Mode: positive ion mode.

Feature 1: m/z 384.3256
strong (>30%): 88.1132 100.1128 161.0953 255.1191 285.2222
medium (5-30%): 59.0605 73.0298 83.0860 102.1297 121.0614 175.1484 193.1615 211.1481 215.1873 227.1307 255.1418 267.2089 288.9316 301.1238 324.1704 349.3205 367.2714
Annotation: Candidate ion formulas, none certain: C26H42NO+, score 0.80. If right, neutral C26H41NO, [M+H]+. Assuming C26H42NO+: main product ions: 285.2222 C20H29O+, 211.1481 C16H19+, 175.1484 C13H19+, 161.0953 C11H13O+, 100.1128 C6H14N+, 88.1132 C5H14N+, 83.0860 C6H11+. Eluted at 156 s.

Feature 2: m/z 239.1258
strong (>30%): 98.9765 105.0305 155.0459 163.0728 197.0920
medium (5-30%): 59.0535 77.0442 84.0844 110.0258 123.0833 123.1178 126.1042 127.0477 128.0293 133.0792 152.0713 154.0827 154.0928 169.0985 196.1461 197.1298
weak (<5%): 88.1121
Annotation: Fragments with one fitting formula: 123.1178 C9H15+. Eluted at 161 s.

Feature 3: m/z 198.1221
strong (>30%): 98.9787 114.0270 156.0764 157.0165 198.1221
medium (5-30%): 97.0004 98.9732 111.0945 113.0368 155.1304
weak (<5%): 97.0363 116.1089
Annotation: Mass differences fit C3H6 to 156.0764. Fragments with one fitting formula: 156.0764 C6H10N3O2+. Eluted at 165 s.

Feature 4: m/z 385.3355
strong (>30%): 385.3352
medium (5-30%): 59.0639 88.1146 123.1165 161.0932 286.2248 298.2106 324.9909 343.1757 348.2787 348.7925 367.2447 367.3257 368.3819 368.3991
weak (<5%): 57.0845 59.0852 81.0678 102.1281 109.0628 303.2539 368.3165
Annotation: Mass differences fit H2O to 367.3257. Fragments with one fitting formula: 123.1165 C9H15+, 102.1281 C6H16N+, 59.0852 C4H11+. Eluted at 166 s.

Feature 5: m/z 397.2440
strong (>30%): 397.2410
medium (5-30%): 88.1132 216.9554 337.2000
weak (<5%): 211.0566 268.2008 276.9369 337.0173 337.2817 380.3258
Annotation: Mass differences fit C5H7NO3 to 268.2008. Fragments with one fitting formula: 88.1132 C5H14N+. Eluted at 166 s.

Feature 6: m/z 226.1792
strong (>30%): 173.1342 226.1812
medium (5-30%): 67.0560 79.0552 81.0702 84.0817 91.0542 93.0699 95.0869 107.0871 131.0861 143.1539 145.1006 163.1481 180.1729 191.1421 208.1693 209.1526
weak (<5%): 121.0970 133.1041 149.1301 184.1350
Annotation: Composition C13H24NO2+; not identified further. Eluted at 178 s.
Fragment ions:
  79.0552 = C6H7+ (C7H17NO2 lost)
  81.0702 = C6H9+ (C7H15NO2 lost)
  84.0817 = C5H10N+ (C8H14O2 lost)
  91.0542 = C7H7+ (C6H17NO2 lost)
  93.0699 = C7H9+ (C6H15NO2 lost)
  131.0861 = C10H11+ (C3H13NO2 lost)
  145.1006 = C11H13+ (C2H11NO2 lost)
  163.1481 = C12H19+ (CH5NO2 lost)
  191.1421 = C13H19O+ (H2O + NH3 lost)
  208.1693 = C13H22NO+ (H2O lost)
  209.1526 = C13H21O2+ (NH3 lost)
  226.1812 = precursor

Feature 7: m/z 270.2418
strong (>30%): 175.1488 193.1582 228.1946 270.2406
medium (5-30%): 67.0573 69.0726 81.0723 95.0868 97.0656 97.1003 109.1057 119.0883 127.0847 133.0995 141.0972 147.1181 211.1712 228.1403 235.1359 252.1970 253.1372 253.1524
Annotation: Mass differences fit C3H6 to 228.1946. Fragments with one fitting formula: 97.1003 C7H13+, 97.0656 C6H9O+. Candidate ion formulas, none certain: C16H32NO2+, score 0.48. Eluted at 179 s.

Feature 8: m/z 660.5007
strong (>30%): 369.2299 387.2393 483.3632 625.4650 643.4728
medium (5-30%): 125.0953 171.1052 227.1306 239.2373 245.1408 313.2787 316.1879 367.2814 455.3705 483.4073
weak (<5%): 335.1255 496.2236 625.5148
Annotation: Best ion formula, uncertain: C36H70NO9+. Eluted at 183 s.
Fragment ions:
  125.0953 = C8H13O+
  171.1052 = C12H13N+•
  227.1306 = C15H17NO+•
  239.2373 = C16H31O+
  387.2393 = C20H35O7+
  455.3705 = C27H51O5+
  483.4073 = C29H55O5+ (C7H15NO4 lost)
  625.4650 = C36H65O8+ (H2O + NH3 lost)

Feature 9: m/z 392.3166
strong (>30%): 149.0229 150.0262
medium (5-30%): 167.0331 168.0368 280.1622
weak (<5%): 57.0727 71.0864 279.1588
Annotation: Best ion formula, uncertain: C24H42NO3+. This spectrum alone may not be enough to confirm it. Eluted at 209 s.
Fragment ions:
  149.0229 = C8H5O3+

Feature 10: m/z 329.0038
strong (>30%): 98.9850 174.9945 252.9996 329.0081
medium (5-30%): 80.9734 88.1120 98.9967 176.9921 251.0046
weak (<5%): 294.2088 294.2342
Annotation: Fragments with one fitting formula: 88.1120 C5H14N+. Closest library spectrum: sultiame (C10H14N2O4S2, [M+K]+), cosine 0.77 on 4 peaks; too weak to name it. Eluted at 297 s.

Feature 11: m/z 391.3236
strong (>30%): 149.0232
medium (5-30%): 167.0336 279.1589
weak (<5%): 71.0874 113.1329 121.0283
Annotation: C25H43O3+; most likely C25H42O3 as [M+H]+. No structure assigned. Eluted at 297 s.

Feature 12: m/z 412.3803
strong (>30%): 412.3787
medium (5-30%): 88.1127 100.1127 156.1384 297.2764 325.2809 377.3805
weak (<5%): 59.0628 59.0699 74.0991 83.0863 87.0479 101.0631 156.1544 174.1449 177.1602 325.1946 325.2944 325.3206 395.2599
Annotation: Fragments with one fitting formula: 100.1127 C6H14N+, 88.1127 C5H14N+, 83.0863 C6H11+. Eluted at 315 s.

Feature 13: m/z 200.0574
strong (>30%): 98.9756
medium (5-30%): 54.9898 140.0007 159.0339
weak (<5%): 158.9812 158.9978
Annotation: Reads as calcium adduct ion (CaC7H14NO3+). Eluted at 317 s.

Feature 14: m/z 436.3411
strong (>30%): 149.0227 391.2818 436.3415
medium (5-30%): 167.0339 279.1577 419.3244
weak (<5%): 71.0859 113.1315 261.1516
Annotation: C26H46NO4+; most likely C26H42O4 as [M+NH4]+. No structure assigned. Likely class: Benzene and substituted derivatives. Eluted at 317 s.
Fragment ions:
  149.0227 = C8H5O3+
  167.0339 = C8H7O4+
  279.1577 = C16H23O4+ (C10H23N lost)
  436.3415 = precursor

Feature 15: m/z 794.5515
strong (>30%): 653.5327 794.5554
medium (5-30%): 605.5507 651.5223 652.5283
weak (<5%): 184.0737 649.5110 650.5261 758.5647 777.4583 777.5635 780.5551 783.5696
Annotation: Best ion formula, uncertain: C41H81NO11P+. Eluted at 382 s.
Fragment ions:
  184.0737 = C5H15NO4P+
  605.5507 = C39H73O4+ (C2H8NO7P lost)
  650.5261 = C39H73NO4P+ (C2H8O7 lost)
  651.5223 = C39H71O7+ (C2H10NO4P lost)
  652.5283 = C35H75NO7P+ (C6H6O4 lost)
  653.5327 = C39H73O7+ (C2H8NO4P lost)
  794.5554 = precursor

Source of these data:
Sample origin: Mus musculus
This injection: genotype: db/m; material: retina; health: control; enos background: +/+
Title: Metabolomics Workbench ST000672 - GNPS - Diabetic Microvascular Plasma/Tissue Comparison (part II)
MassIVE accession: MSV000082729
